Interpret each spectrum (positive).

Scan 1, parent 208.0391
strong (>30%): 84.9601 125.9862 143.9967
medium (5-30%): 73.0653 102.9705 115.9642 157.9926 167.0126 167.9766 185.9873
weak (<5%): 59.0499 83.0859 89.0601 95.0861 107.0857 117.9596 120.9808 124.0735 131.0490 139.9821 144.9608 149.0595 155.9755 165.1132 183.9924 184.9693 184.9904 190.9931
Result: Reads as inorganic or metal-containing ion. Estimated probability 0.80. RT = 330 s

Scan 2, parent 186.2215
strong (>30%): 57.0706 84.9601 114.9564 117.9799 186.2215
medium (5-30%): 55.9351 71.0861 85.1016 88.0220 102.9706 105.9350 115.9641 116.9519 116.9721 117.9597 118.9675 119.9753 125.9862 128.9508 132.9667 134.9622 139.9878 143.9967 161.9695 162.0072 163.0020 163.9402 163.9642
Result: Ion formula probably C12H28N+. The call may need more than this one scan. Some main peaks are unassigned, so the spectrum may be mixed. RT = 319 s

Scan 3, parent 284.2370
strong (>30%): 284.2368 [precursor]
medium (5-30%): 109.1013 [C8H13+] 117.0700 [C9H9+] 143.0854 [C11H11+] 157.1010 [C12H13+] 171.1165 [C13H15+] 197.1324 [C15H17+ (C5H13N lost)]
weak (<5%): 57.0705 [C4H9+] 58.0658 [C3H8N+] 67.0548 [C5H7+] 69.0705 [C5H9+] 81.0703 [C6H9+] 83.0859 [C6H11+] 95.0858 [C7H11+] 108.0446 118.0733 123.1168 [C9H15+] 129.0698 [C10H9+] 131.0854 [C10H11+] 141.0696 [C11H9+] 144.0887 145.1011 156.0111 169.1010 183.1165 [C14H15+] 185.1321 [C14H17+ (C6H13N lost)] 239.1789 [C18H23+ (C2H7N lost)] 240.2326
Result: Ion C20H30N+, likely [M+H]+ of C20H29N; structure open. Estimated probability 0.90. RT = 325 s.
Chance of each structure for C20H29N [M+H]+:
0.28 CN(C)CCC=C1c2ccccc2CCC2CCCCC12
0.72 not listed

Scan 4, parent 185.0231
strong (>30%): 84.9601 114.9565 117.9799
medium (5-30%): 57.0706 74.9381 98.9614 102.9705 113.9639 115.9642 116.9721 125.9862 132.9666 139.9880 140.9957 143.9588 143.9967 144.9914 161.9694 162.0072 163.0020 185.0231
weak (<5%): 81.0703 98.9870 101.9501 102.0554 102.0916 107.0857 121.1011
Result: Reads as inorganic or metal-containing ion. Estimated probability 0.80. RT = 313 s

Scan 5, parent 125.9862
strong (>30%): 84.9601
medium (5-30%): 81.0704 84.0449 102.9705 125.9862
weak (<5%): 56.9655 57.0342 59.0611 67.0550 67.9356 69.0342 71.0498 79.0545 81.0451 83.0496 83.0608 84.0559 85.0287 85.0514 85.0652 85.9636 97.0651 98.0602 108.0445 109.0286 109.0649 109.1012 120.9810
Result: Reads as calcium adduct ion (CaC3H4NO2+). Estimated probability 0.65. RT = 326 s

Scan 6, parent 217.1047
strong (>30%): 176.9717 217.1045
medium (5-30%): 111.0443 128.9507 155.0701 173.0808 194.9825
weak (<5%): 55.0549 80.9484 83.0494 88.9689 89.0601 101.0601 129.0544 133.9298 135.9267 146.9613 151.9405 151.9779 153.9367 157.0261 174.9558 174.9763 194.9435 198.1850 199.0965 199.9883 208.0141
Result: Reads as inorganic or metal-containing ion. Estimated probability 0.80. RT = 327 s

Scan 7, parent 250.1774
strong (>30%): 250.1773 [precursor]
medium (5-30%): 59.0498 [C3H7O+]
weak (<5%): 57.0706 [C4H9+] 67.0548 [C5H7+] 69.0704 [C5H9+] 81.0702 [C6H9+] 93.0700 [C7H9+] 95.0859 [C7H11+] 97.0651 [C6H9O+] 105.0702 [C8H9+] 107.0857 [C8H11+] 109.1012 [C8H13+] 117.0913 [C6H13O2+] 119.0850 [C9H11+] 121.1013 [C9H13+] 133.1009 [C10H13+] 147.1165 [C11H15+] 149.0232 161.1321 [C12H17+ (CH8NNaO2 lost)] 193.1222 208.9432 226.9231 226.9542 233.1901
Result: [M+Na]+ of C13H25NO2; a weak lead is 13-aminotridec-8-enoic acid, NCCCCC=CCCCCCCC(=O)O or something close to it. Likely class: Fatty Acyls. This ion alone may not settle the call. Estimated probability 0.62. RT = 329 s

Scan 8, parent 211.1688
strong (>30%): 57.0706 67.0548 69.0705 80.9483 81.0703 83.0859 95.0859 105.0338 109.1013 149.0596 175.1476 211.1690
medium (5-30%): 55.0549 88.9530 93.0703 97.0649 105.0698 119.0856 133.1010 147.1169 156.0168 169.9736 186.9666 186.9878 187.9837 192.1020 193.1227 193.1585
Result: Mass differences fit H2O to 193.1585, 2 H2O to 175.1476. Fragments with one fitting formula: 109.1013 C8H13+, 97.0649 C6H9O+, 95.0859 C7H11+, 93.0703 C7H9+, 83.0859 C6H11+, 81.0703 C6H9+, 69.0705 C5H9+, 67.0548 C5H7+, 57.0706 C4H9+, 55.0549 C4H7+. RT = 328 s

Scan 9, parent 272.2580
strong (>30%): 254.2475 [C16H32NO+ (H2O lost)] 272.2583 [precursor]
medium (5-30%): 100.0760 195.1378 255.1584 255.2507
weak (<5%): 57.0698 69.0695 71.0851 81.0692 83.0850 84.9592 85.1006 86.0594 95.0847 97.1004 104.0695 109.1003 118.0850 121.1000 135.1157 139.0741 151.1465 156.0111 193.1581 196.1414 212.2360 256.1614
Result: Ion formula probably C16H34NO2+. This scan alone may not settle the call. Estimated probability 0.90. RT = 324 s

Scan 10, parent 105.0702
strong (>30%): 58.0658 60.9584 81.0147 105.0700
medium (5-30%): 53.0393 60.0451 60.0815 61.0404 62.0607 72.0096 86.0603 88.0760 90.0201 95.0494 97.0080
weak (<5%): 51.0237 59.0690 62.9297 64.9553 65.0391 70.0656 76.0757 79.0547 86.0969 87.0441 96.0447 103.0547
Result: Ion formula probably C8H9+. May be an in-source fragment. Some main peaks are unassigned, so the spectrum may be mixed. RT = 310 s

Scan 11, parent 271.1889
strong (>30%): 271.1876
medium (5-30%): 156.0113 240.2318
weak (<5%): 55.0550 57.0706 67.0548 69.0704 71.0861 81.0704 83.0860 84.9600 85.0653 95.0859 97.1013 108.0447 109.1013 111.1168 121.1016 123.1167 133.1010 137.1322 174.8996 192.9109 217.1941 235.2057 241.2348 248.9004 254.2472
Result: Fragments with one fitting formula: 137.1322 C10H17+, 123.1167 C9H15+, 121.1016 C9H13+, 111.1168 C8H15+, 109.1013 C8H13+, 97.1013 C7H13+, 95.0859 C7H11+, 83.0860 C6H11+, 71.0861 C5H11+, 69.0704 C5H9+, 67.0548 C5H7+, 57.0706 C4H9+, 55.0550 C4H7+. RT = 313 s

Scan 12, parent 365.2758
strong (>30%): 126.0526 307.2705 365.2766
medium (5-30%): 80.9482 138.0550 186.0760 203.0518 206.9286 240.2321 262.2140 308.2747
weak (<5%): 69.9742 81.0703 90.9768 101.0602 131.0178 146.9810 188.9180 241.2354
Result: Ion formula probably C19H38N2NaO3+. This ion alone may not settle the call. RT = 321 s

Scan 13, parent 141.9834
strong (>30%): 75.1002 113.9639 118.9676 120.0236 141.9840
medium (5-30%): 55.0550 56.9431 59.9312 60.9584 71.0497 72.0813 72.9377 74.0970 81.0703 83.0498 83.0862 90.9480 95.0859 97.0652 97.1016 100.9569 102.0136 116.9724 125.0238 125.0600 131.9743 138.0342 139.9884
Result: No confident match or formula. RT = 327 s

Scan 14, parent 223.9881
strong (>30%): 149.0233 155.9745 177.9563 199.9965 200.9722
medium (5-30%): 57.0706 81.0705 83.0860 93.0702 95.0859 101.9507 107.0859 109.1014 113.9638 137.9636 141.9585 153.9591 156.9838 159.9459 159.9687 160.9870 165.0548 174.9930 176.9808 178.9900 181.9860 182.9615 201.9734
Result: Reads as inorganic or metal-containing ion. This scan alone may not settle the call. Estimated probability 0.78. RT = 308 s

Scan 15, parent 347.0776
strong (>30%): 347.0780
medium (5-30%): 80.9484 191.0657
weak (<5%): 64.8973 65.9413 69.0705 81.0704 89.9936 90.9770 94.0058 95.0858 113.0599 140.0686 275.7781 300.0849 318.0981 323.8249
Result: Fragments with one fitting formula: 113.0599 C6H9O2+, 95.0858 C7H11+, 81.0704 C6H9+, 69.0705 C5H9+. RT = 315 s

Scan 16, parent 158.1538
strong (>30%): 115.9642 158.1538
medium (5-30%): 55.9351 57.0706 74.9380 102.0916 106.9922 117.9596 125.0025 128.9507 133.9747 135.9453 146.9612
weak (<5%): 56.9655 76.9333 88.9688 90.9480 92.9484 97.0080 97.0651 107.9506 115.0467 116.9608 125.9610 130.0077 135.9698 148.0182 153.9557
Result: Ion formula probably C9H20NO+. This scan alone may not settle the call. RT = 320 s

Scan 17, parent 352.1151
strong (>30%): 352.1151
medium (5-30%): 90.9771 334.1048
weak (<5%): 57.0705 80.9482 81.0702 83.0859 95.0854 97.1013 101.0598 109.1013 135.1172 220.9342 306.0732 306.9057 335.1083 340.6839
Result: Mass differences fit H2O to 334.1048. Fragments with one fitting formula: 109.1013 C8H13+, 101.0598 C5H9O2+, 95.0854 C7H11+, 83.0859 C6H11+, 81.0702 C6H9+, 57.0705 C4H9+. RT = 315 s

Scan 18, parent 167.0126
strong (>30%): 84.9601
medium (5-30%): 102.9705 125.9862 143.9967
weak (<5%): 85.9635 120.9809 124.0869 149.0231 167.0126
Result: Reads as inorganic or metal-containing ion. Estimated probability 0.80. RT = 322 s

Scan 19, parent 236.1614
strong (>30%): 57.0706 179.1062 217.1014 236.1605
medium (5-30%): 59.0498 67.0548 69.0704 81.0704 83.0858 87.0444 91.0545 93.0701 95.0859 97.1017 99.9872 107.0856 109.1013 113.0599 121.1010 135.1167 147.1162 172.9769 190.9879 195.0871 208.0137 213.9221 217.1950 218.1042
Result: Fragments with one fitting formula: 113.0599 C6H9O2+, 109.1013 C8H13+, 97.1017 C7H13+, 95.0859 C7H11+, 87.0444 C4H7O2+, 83.0858 C6H11+, 81.0704 C6H9+, 69.0704 C5H9+, 67.0548 C5H7+, 59.0498 C3H7O+, 57.0706 C4H9+. RT = 328 s

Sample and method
Mass spectrometer: Q Exactive
Preparation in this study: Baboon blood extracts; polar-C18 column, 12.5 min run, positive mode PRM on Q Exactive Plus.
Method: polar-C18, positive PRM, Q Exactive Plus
Run type: standard
Title: Massive UTEP BB Pos PRM 04192019
